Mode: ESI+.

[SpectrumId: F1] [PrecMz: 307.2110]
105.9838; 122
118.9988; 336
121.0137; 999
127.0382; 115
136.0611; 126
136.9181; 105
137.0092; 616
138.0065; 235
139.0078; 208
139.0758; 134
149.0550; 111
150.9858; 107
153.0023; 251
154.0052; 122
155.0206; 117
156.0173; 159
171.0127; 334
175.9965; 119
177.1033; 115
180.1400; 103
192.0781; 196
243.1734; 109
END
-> Formula: undetermined. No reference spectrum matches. Observed at 63 s.

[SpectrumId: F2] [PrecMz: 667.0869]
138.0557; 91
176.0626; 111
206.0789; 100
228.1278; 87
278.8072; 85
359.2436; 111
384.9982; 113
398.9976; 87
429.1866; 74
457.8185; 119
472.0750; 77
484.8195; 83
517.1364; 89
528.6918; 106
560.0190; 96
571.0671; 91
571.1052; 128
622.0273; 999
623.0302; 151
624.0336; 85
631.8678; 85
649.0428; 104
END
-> Losses from the precursor: C2H7N to 622.0273. Formula: undetermined. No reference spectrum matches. Observed at 71 s.

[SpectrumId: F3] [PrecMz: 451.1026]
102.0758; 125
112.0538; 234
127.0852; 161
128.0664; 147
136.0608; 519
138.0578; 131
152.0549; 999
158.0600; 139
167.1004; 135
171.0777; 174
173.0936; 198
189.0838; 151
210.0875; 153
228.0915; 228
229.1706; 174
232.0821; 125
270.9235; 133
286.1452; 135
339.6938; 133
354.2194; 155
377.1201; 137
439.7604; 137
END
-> Formula: undetermined. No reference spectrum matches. Observed at 183 s.

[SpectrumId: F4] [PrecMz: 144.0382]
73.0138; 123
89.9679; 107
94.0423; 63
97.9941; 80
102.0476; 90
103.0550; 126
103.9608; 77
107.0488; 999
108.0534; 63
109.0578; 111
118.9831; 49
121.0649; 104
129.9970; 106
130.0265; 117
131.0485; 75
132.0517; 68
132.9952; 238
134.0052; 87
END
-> Formula: undetermined. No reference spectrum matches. Observed at 204 s.

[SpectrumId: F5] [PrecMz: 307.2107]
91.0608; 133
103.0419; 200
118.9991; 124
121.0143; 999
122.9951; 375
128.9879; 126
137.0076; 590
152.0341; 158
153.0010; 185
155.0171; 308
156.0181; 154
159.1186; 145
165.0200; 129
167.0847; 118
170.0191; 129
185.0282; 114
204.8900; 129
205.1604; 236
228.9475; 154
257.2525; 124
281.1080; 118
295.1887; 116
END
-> Formula: undetermined. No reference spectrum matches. Observed at 362 s.

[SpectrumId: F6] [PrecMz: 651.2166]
136.0701; 52
265.1397; 65 = C13H22NaO4+
268.2010; 52
312.2495; 65
313.3184; 63
322.0130; 57
324.2500; 69
337.1029; 999 = C18H18NaO5+
338.1053; 228
338.3010; 78
339.1072; 70
346.1612; 62
353.1906; 56
375.2841; 61
437.1886; 117
438.2038; 115 = C26H30O6+•
440.1891; 60
515.1250; 71
532.9955; 61
554.9669; 53
604.2069; 69
649.4193; 57
END
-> Ion formula probably C36H36NaO10+. Observed at 370 s.

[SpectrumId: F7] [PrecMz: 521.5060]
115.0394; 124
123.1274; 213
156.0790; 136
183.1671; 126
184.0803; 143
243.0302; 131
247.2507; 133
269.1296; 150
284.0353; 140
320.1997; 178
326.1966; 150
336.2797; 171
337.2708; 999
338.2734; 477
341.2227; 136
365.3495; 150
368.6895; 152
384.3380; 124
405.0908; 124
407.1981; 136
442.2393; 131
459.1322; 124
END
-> Small ions: 115.0394 C5H7O3+. Formula: undetermined. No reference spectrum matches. Observed at 371 s.

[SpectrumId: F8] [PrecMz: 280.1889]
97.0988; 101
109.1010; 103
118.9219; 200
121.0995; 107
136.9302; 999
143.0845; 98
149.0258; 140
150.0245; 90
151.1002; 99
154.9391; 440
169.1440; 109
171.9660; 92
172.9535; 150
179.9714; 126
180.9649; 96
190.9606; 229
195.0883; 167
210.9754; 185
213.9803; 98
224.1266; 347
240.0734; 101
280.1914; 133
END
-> C16H26NO3+; most likely C16H25NO3 as [M+H]+. No structure assigned. Some main peaks are unassigned, so the spectrum may be mixed. Observed at 395 s.

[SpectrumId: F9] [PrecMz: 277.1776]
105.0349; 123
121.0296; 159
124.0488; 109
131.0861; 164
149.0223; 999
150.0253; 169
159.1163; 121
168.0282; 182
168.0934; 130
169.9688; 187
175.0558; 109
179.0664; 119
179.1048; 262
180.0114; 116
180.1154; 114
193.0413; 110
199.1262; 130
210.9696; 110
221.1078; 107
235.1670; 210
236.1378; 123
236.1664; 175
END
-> Ion formula probably C17H25O3+. Observed at 413 s.

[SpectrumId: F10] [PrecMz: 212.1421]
93.0567; 81
101.0638; 75
103.0519; 63
115.0521; 75
119.0695; 74
120.0803; 999 = C8H10N+ (C7H8 lost)
121.0822; 149
123.0920; 63
124.0444; 81
129.0646; 66
135.0308; 85
136.0862; 66
141.0696; 96 = C11H9+ (C4H9N lost)
143.0868; 85
151.0366; 70
170.0945; 114
171.0937; 77
172.0858; 85
173.0677; 62
179.0577; 94
185.1335; 71
194.0977; 192
END
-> C15H18N+; most likely C15H17N as [M+H]+. No structure assigned. Observed at 428 s.
Possible structures for C15H17N [M+H]+ (probability): dibemethine, CN(Cc1ccccc1)Cc1ccccc1 (0.10); N-phenyl-4-propan-2-ylaniline, CC(C)c1ccc(Nc2ccccc2)cc1 (0.04); none of these (0.86)

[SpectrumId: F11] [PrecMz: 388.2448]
121.0704; 153
121.0996; 197 = C9H13+
134.0955; 235 = C9H12N+
148.1101; 444 = C8H15NNa+
149.0199; 145 = C6H6NaO3+
149.0947; 260 = C10H13O+
150.1024; 149 = C10H14O+•
163.0772; 151
167.1049; 197 = C10H15O2+
169.0845; 151 = C9H13O3+
169.1052; 176
176.1057; 519 = C11H14NO+
182.0414; 145 = C6H9NNaO4+
194.1174; 314 = C11H16NO2+ (C10H19NaO2 lost)
216.1031; 159
225.0389; 165
276.1192; 999 = C13H19NNaO4+ (C8H16 lost)
276.1716; 138
281.2078; 155 = C15H30NaO3+ (C6H5NO lost)
328.2208; 159
346.3200; 142
388.2421; 396 = precursor
END
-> Ion formula probably C21H35NNaO4+. This ion alone may not settle the call. Observed at 460 s.

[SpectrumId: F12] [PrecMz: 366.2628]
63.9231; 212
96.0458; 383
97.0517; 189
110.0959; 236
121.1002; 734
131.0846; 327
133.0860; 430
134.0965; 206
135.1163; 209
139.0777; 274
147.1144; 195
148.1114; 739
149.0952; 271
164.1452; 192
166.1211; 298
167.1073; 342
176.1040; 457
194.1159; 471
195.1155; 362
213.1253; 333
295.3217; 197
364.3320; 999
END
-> Ion formula probably C21H36NO4+. This ion alone may not settle the call. Observed at 460 s.

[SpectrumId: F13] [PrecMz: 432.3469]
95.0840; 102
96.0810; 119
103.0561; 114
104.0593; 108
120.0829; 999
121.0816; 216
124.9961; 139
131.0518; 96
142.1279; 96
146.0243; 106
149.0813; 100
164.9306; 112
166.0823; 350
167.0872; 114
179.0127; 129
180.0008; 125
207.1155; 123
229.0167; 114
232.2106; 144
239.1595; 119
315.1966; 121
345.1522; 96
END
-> Ion formula probably C27H46NO3+. Some main peaks are unassigned, so the spectrum may be mixed. Observed at 541 s.

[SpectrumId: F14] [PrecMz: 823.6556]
162.9581; 55
184.0736; 179 = C9H12O4+•
218.9231; 46
225.8838; 51
264.2665; 42
308.7642; 45
322.1700; 42
343.2160; 43
388.1786; 46
392.2814; 40
423.3230; 999
424.3246; 378
426.3408; 41
430.3763; 48
441.3331; 236
442.2144; 40
442.3396; 93
444.1227; 49
456.7161; 44
501.4068; 51
621.5594; 56
650.3735; 47
END
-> Ion formula probably C54H88NaO4+. Observed at 543 s.

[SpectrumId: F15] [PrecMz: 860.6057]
148.1047; 132
184.0686; 154
262.2481; 241
281.1646; 143
282.2823; 184
282.8304; 130
346.2831; 147 = C23H38O2+•
383.3291; 122 = C27H43O+
415.1771; 295 = C16H31O12+
419.3538; 147 = C30H45N+•
454.1237; 126
507.3801; 139
518.4891; 999 = C34H64NO2+
519.4980; 563
520.5056; 188 = C34H66NO2+
524.5385; 132 = C34H70NO2+
527.2900; 374
528.3034; 143
582.2325; 166
603.7473; 139
675.3599; 128
842.6245; 162
END
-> Likely the lipid Hex2Cer 34:2;O2 (C46H85NO13, [M+H]+). Observed at 546 s.

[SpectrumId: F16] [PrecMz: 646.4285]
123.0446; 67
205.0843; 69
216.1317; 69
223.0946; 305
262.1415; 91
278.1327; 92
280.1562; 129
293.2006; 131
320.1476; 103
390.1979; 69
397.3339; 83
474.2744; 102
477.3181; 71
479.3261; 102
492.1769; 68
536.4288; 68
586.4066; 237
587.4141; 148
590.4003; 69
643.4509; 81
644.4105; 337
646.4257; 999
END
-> Losses from the precursor: C2H4O2 to 586.4066. Small ions: 123.0446 C7H7O2+. Formula: undetermined. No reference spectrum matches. Observed at 551 s.

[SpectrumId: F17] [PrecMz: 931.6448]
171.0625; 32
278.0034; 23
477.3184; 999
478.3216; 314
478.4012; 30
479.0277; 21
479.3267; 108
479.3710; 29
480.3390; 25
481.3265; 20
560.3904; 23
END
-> Ion formula probably C52H92NaO12+. Observed at 553 s.

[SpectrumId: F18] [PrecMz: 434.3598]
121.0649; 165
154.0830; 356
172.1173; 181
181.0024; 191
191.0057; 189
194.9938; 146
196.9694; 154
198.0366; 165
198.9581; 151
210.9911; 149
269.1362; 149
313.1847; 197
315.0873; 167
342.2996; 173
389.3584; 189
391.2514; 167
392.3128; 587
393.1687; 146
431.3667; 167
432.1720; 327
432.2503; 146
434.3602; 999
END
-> Ion formula probably C27H48NO3+. Some main peaks are unassigned, so the spectrum may be mixed. Observed at 565 s.

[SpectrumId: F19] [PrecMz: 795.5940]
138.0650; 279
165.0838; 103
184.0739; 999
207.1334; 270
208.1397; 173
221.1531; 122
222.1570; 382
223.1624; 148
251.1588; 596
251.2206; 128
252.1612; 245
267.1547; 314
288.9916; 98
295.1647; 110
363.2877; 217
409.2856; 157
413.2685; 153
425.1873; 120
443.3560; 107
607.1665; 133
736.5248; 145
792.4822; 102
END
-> Losses from the precursor: C3H9N to 736.5248. Small ions: 138.0650 C6H8N3O+. Formula: undetermined. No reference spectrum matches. Observed at 571 s.

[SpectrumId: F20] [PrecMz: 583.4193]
126.0562; 54
151.0781; 58
153.0490; 48
156.9992; 48
161.0580; 182 = C10H9O2+
164.0929; 56
172.9893; 51
179.0701; 74 = C10H11O3+
189.0537; 61 = C11H9O3+
189.1118; 49 = C9H17O4+
197.0822; 90
207.0622; 320
211.0603; 114 = C10H11O5+
218.9229; 53
222.1200; 51
225.0742; 999 = C11H13O5+
226.0772; 218
271.1847; 49
281.1342; 64
443.2263; 51
581.3770; 56
581.4120; 64
END
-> Ion formula probably C33H59O8+. This ion alone may not settle the call. Observed at 584 s.

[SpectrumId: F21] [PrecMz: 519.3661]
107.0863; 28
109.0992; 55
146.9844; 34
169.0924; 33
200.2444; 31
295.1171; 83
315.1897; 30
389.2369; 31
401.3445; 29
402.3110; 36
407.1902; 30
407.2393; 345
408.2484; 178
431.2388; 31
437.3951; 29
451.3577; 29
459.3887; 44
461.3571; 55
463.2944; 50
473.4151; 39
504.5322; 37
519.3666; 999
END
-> Small ions: 107.0863 C8H11+. Formula: undetermined. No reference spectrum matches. Observed at 589 s.

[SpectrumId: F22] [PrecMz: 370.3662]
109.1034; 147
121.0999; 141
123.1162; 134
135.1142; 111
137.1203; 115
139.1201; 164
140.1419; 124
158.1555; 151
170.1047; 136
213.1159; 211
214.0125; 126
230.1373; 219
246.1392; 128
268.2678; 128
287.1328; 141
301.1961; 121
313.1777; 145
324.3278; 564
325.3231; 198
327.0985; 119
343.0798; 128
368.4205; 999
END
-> Ion formula probably C23H48NO2+. Some main peaks are unassigned, so the spectrum may be mixed. Observed at 590 s.

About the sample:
Organism or sample type: Homo sapiens
Instrument: maXis
Clinical group: cystic fibrosis
Dose: pH 5
Treatment: culture in medium at set pH
Material: cystic fibrosis sputum
Data set: WinCF pH Experiment Dec 2015
Accession: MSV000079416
